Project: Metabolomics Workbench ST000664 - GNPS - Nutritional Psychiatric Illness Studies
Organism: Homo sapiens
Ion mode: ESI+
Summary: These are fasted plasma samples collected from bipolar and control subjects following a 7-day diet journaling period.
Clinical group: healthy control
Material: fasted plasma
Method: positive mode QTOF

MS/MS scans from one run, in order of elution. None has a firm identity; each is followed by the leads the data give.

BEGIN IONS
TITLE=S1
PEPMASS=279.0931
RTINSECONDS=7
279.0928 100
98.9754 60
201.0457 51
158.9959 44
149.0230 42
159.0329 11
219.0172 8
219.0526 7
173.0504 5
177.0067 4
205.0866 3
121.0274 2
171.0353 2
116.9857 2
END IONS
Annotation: Ion formula C18H16OP+; adduct and structure open. Some main peaks are unassigned, so the spectrum may be mixed.

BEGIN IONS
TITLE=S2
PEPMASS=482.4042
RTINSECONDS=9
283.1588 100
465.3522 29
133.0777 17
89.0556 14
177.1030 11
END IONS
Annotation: Ion formula C25H56NO7+; adduct and structure open. A better scan would help confirm this. Some main peaks are unassigned, so the spectrum may be mixed.

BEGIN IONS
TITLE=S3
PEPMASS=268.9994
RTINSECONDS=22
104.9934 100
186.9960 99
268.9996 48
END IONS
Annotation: Reads as salt cluster ion (C6H9O6Na4+).

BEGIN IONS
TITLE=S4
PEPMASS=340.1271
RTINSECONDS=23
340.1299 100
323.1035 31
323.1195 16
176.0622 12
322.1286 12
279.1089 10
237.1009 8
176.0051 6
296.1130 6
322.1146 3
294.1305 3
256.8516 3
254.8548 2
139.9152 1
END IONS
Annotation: Mass differences fit NH3 to 323.1035. Main product ions: 323.1035 C18H15N2O4+, 237.1009 C15H13N2O+. Best ion formula, uncertain: C18H18N3O4+.

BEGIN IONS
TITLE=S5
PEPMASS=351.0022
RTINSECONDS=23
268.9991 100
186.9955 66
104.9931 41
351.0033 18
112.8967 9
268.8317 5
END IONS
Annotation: Reads as salt cluster ion (C8H12O8Na5+).

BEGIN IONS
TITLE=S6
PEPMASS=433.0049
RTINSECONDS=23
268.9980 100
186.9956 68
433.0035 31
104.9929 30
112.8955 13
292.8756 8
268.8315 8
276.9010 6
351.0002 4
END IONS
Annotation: Reads as salt cluster ion (C10H15O10Na6+).

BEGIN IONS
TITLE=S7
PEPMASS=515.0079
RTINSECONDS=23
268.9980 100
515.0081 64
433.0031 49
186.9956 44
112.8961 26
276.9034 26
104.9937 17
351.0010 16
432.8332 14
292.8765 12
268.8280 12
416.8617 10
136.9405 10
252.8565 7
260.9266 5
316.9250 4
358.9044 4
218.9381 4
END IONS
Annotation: Reads as inorganic or metal-containing ion.

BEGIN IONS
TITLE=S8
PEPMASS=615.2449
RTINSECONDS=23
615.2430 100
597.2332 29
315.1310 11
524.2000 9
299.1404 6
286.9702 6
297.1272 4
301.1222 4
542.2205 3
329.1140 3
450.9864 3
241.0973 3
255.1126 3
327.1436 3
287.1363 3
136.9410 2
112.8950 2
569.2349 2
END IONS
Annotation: Ion C33H35N4O8+, likely [M+H]+ of C33H34N4O8; structure open. Likely class: Tetrapyrroles and derivatives. A better scan would help confirm this.

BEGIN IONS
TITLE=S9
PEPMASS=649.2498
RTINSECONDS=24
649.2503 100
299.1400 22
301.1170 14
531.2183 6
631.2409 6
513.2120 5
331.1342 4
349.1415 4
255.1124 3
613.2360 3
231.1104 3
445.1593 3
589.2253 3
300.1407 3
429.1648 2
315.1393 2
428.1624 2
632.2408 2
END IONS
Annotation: Mass differences fit H2O to 631.2409, 2 H2O to 613.2360. Ion C33H37N4O10+, likely [M+H]+ of C33H36N4O10; structure open. A better scan would help confirm this.

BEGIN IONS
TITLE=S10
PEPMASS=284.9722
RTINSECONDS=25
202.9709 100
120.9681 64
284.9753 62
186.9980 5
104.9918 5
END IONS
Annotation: Reads as inorganic or metal-containing ion.

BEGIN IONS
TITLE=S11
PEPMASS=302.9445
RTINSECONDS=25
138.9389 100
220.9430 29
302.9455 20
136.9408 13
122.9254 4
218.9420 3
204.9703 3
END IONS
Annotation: Reads as inorganic or metal-containing ion.

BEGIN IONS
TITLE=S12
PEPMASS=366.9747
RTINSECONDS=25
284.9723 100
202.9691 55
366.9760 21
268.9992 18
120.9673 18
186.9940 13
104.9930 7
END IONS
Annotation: Reads as inorganic or metal-containing ion.

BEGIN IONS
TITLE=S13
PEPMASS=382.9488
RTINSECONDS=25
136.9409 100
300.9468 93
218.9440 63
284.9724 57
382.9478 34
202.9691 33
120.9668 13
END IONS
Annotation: Reads as inorganic or metal-containing ion.

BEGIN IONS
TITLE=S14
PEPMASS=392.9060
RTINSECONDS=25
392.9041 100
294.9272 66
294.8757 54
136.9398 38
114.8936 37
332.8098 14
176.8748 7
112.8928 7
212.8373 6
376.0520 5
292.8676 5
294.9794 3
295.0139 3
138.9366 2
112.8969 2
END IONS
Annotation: Reads as inorganic or metal-containing ion.

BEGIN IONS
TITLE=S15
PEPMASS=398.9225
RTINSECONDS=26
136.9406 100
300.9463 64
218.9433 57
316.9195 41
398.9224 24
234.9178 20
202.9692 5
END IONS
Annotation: Reads as inorganic or metal-containing ion.

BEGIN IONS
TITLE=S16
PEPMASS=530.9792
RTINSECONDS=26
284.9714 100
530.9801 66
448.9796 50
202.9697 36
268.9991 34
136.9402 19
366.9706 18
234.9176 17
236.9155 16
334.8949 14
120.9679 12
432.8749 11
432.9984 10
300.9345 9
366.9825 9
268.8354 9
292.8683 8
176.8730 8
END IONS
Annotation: Reads as inorganic or metal-containing ion.

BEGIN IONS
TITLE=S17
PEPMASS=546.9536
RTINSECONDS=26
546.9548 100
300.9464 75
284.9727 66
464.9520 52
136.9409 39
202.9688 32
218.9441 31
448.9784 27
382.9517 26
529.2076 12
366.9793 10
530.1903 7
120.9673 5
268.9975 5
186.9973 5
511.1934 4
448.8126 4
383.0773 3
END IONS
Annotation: Reads as inorganic or metal-containing ion.

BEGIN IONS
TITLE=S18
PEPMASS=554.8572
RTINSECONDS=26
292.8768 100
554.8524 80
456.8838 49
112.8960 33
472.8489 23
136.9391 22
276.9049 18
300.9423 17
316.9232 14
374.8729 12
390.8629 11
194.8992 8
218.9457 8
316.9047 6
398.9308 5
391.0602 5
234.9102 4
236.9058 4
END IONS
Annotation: Reads as inorganic or metal-containing ion.

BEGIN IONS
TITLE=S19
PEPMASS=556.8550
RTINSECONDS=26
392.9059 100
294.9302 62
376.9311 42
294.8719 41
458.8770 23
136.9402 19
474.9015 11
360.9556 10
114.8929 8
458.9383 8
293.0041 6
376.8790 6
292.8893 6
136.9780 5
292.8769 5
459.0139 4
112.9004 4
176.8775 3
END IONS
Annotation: Reads as inorganic or metal-containing ion.

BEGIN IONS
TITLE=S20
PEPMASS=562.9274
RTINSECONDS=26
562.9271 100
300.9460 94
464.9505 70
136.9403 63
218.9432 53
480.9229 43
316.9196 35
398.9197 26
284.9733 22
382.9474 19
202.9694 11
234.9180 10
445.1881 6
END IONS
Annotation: Reads as inorganic or metal-containing ion.

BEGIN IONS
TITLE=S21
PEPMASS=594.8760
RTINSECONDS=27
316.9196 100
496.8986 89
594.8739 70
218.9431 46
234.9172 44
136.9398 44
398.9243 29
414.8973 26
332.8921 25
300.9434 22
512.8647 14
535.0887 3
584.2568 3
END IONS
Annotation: Reads as inorganic or metal-containing ion.

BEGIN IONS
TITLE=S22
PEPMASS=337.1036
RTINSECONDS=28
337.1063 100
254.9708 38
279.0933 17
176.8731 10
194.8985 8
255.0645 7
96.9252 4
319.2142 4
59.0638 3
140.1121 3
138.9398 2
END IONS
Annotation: Best ion formula, uncertain: C18H18NaO5+. Another ion of the same compound would help confirm this.

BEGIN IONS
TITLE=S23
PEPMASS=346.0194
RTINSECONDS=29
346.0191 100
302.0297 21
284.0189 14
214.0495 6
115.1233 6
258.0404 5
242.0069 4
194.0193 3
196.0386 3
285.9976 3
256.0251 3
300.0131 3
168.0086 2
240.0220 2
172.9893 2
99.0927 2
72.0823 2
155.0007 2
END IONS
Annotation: Reads as metal adduct ion.

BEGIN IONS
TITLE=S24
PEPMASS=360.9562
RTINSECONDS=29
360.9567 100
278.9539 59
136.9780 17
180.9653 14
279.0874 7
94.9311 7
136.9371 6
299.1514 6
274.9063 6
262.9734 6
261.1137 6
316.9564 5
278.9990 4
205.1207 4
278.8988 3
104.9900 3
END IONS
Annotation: Reads as inorganic or metal-containing ion. A better scan would help confirm this.

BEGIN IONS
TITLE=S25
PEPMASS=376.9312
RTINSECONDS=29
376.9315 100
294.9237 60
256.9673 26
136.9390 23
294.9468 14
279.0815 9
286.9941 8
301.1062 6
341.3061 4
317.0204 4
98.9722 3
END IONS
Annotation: Reads as inorganic or metal-containing ion. A better scan would help confirm this.
